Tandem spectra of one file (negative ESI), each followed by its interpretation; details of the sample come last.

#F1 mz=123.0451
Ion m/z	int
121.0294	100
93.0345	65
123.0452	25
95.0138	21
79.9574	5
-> Likely formula C7H8O2 ([M-H]-, ion C7H7O2-). Energy setting: 27.5.

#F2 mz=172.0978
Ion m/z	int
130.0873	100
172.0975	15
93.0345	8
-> Tentatively N-acetyl-l-leucine, CC(=O)NC(CC(C)C)C(=O)O or a related isomer (C8H15NO3, [M-H]-). Likely class: Carboxylic acids and derivatives. Energy setting: 27.5.
Ranked candidates for C8H15NO3 [M-H]-: 52% N-acetyl-l-leucine, CC(=O)NC(CC(C)C)C(=O)O; 19% N-Acetyl-allo-isoleucine, CCC(C)C(NC(C)=O)C(=O)O; 29% something else
Annotated peaks: m/z 172.0975 precursor; m/z 130.0873 C6H12NO2- (loss of C2H2O); m/z 93.0345 C6H5O- (loss of C2H9NO2)

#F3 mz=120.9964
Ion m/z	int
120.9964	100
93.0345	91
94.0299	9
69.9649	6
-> Best ion formula, uncertain: C3H5O3S-. Energy setting: 27.5.

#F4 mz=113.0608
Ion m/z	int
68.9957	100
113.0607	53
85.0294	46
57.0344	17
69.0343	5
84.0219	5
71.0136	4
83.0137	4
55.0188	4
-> Likely formula C6H10O2 ([M-H]-, ion C6H9O2-). Energy setting: 27.5.

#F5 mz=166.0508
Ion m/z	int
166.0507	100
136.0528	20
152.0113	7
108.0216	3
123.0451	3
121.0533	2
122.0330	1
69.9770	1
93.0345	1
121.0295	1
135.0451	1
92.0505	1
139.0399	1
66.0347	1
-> Likely formula C8H9NO3 ([M-H]-, ion C8H8NO3-). Energy setting: 27.5.

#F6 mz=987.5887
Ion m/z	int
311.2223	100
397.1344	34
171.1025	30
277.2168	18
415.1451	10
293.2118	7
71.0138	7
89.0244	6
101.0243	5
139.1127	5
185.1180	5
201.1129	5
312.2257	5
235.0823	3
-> Fragments with one fitting formula: 101.0243 C4H5O3-, 89.0244 C3H5O3-, 71.0138 C3H3O2-. Energy setting: 27.5.

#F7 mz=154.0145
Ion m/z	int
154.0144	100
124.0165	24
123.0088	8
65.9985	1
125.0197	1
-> [M-H]- of C6H5NO4; best candidate, uncertain: 4-Nitrocatechol, O=[N+]([O-])c1ccc(O)c(O)c1. Energy setting: 27.5.

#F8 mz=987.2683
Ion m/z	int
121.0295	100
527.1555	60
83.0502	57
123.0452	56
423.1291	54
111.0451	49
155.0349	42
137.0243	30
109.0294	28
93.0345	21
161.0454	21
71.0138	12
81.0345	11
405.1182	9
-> Fragments with one fitting formula: 71.0138 C3H3O2-. Energy setting: 27.5.

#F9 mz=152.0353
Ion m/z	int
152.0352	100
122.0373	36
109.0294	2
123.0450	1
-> Likely formula C7H7NO3 ([M-H]-, ion C7H6NO3-). Energy setting: 27.5.

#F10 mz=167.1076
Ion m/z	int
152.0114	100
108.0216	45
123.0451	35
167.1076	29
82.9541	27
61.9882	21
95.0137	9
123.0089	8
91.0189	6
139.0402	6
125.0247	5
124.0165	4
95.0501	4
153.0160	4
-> Fragments with one fitting formula: 95.0137 C5H3O2-. Energy setting: 27.5.

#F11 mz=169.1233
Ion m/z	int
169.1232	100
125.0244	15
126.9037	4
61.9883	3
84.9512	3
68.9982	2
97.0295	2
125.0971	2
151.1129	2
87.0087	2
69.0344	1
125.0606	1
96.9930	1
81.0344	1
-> Composition C10H17O2-; not identified further. Energy setting: 27.5.

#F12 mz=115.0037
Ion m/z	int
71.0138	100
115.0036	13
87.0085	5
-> [M-H]- of C4H4O4; best candidate, uncertain: Fumaric acid, O=C(O)C=CC(=O)O. Energy setting: 27.5.
Ranked candidates for C4H4O4 [M-H]-: 64% Fumaric acid, O=C(O)C=CC(=O)O; 3% 2-formyl-3-hydroxyprop-2-enoic acid, O=CC(=CO)C(=O)O; 3% O=CC=C(O)C(=O)O (in silico); 30% something else
Annotated peaks: m/z 115.0036 precursor; m/z 87.0085 C3H3O3- (loss of CO); m/z 71.0138 C3H3O2- (loss of CO2)

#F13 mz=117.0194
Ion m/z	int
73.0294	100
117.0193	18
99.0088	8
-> [M-H]- of C4H6O4, probably Succinic acid, O=C(O)CCC(=O)O. Energy setting: 27.5.
Ranked candidates for C4H6O4 [M-H]-: 73% Succinic acid, O=C(O)CCC(=O)O; 27% something else
Annotated peaks: m/z 117.0193 precursor; m/z 99.0088 C4H3O3- (loss of H2O); m/z 73.0294 C3H5O2- (loss of CO2)

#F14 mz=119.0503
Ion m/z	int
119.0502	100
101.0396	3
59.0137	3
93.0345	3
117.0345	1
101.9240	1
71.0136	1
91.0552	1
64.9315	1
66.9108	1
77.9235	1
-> Best ion formula, uncertain: C8H7O-. The call may need more than this one scan. Energy setting: 27.5.

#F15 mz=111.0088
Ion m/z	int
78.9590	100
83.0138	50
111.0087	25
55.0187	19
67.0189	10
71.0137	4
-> Likely formula C5H4O3 ([M-H]-, ion C5H3O3-). Much of the strong signal is not assigned to this ion. Energy setting: 27.5.

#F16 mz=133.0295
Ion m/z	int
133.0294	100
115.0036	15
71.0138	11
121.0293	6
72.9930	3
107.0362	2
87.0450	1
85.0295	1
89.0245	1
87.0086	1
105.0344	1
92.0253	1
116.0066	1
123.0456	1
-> Likely formula C8H6O2 ([M-H]-, ion C8H5O2-). Energy setting: 27.5.

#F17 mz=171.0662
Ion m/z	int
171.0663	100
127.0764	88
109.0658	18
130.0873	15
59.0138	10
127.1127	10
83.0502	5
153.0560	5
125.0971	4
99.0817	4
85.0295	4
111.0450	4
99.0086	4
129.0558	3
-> Best ion formula, uncertain: C8H11O4-. The call may need more than this one scan. Energy setting: 27.5.
Ranked candidates for C8H12O4 [M-H]-: 8% 1,2-Cyclohexanedicarboxylic acid, O=C(O)C1CCCCC1C(=O)O; 92% something else
Annotated peaks: m/z 171.0663 precursor; m/z 153.0560 C8H9O3- (loss of H2O); m/z 127.0764 C7H11O2- (loss of CO2); m/z 111.0450 C6H7O2- (loss of C2H4O2); m/z 109.0658 C7H9O- (loss of CH2O3); m/z 99.0817 C6H11O- (loss of C2O3); m/z 99.0086 C4H3O3- (loss of C4H8O); m/z 85.0295 C4H5O2- (loss of C4H6O2); m/z 83.0502 C5H7O- (loss of C3H4O3); m/z 59.0138 C2H3O2- (loss of C6H8O2)

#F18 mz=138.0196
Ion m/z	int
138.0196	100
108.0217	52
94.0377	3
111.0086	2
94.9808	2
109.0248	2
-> Tentative formulas, best first: C6H4NO3- (57% of fragment height). The first would be C6H5NO3 as [M-H]-. Energy setting: 27.5.

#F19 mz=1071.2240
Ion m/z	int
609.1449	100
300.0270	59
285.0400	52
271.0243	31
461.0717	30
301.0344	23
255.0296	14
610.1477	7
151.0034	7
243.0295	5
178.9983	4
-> Best ion formula, uncertain: C48H47O28-. Energy setting: 27.5.
Annotated peaks: m/z 609.1449 C27H29O16-; m/z 461.0717 C21H17O12-; m/z 300.0270 C15H8O7-•; m/z 285.0400 C15H9O6-; m/z 243.0295 C13H7O5-

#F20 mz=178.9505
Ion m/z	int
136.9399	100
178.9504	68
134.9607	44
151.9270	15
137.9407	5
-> Reads as inorganic or metal-containing ion. Energy setting: 27.5.

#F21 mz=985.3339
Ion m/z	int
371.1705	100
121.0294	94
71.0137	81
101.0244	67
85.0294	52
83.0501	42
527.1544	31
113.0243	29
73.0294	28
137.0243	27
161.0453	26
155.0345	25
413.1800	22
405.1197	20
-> Best ion formula, uncertain: C48H57O22-. Energy setting: 27.5.
Annotated peaks: m/z 405.1197 C20H21O9-; m/z 371.1705 C18H27O8-; m/z 161.0453 C6H9O5-; m/z 155.0345 C7H7O4-; m/z 137.0243 C7H5O3-; m/z 121.0294 C7H5O2-; m/z 113.0243 C5H5O3-; m/z 101.0244 C4H5O3-; m/z 85.0294 C4H5O2-; m/z 83.0501 C5H7O-; m/z 73.0294 C3H5O2-; m/z 71.0137 C3H3O2-

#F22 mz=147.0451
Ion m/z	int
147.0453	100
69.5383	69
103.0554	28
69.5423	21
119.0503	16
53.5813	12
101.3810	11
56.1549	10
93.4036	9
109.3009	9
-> Composition C9H7O2-; not identified further. Energy setting: 27.5.

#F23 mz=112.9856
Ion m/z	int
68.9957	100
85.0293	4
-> [M-H]- of C2HF3O2, probably Trifluoroacetic acid, O=C(O)C(F)(F)F. Likely class: Carboxylic acids and derivatives. Energy setting: 27.5.
Ranked candidates for C2HF3O2 [M-H]-: 82% Trifluoroacetic acid, O=C(O)C(F)(F)F; 18% something else
Annotated peaks: m/z 68.9957 CF3- (loss of CO2)

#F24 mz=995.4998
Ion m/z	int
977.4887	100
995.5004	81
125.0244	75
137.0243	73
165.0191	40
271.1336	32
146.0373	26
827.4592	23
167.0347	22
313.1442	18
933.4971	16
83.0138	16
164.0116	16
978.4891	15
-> Neutral losses: H2O to 977.4887. Fragments with one fitting formula: 83.0138 C4H3O2-. Energy setting: 27.5.

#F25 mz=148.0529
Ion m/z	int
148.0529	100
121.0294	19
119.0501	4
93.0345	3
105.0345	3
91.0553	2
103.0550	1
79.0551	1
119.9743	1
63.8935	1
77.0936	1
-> Fragments with one fitting formula: 103.0550 C8H7-, 91.0553 C7H7-, 79.0551 C6H7-. Energy setting: 27.5.

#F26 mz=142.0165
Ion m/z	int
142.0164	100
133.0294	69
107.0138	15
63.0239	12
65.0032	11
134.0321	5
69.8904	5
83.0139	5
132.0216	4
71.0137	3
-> Fragments with one fitting formula: 83.0139 C4H3O2-, 63.0239 C5H3-. Energy setting: 27.5.

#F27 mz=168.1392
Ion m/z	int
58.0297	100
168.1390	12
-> Fragments with one fitting formula: 58.0297 C2H4NO-. Tentative formulas, best first: C10H18NO- (64% of fragment height). The first would be C10H19NO as [M-H]-. Energy setting: 27.5.

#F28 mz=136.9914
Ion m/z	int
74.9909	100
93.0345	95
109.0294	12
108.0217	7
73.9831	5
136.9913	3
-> Best ion formula, uncertain: C3H5O4S-. Energy setting: 27.5.

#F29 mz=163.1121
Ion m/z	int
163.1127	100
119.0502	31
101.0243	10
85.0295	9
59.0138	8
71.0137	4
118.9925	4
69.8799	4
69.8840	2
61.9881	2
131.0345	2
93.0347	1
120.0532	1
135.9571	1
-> No annotation. Energy setting: 27.5.

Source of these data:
Species named by the depositors: Salix chienii
MS platform: Q Exactive
Project: Reference metabolome of Salix chienii, several tissues, redundant spectra removed
